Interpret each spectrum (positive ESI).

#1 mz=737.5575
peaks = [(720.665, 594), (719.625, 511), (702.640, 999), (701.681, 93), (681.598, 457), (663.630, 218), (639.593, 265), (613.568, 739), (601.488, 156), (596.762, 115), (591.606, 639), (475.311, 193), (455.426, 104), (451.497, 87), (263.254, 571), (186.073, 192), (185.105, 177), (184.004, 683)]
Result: Best ion formula, uncertain: C42H78N2O6P+. This scan alone may not settle the call. Some main peaks are unassigned, so the spectrum may be mixed. Elutes at 58.9 min.

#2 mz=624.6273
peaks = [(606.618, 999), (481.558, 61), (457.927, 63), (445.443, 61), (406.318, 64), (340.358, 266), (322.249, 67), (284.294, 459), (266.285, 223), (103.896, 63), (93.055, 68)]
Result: Tentatively the lipid Cer 40:0;O2 (C40H81NO3, [M+H]+). Elutes at 59.1 min.

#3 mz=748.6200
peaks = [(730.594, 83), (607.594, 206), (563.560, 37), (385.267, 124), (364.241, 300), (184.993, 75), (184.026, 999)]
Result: Best ion formula, uncertain: C42H87NO7P+. This scan alone may not settle the call. Some main peaks are unassigned, so the spectrum may be mixed. Elutes at 59.1 min.

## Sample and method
Organism or sample type: Homo sapiens
Acquired on: LTQ Orbitrap Velos
Study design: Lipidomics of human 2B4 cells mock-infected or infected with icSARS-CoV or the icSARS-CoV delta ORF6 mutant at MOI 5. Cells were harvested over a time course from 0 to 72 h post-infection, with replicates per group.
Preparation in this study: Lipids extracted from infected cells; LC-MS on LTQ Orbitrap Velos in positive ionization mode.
Treatment: icSARS-CoV delta ORF6 mutant infection
Dose: MOI 5
Time: 60 h post-infection
Strain: 2B4
Material: cells
Method: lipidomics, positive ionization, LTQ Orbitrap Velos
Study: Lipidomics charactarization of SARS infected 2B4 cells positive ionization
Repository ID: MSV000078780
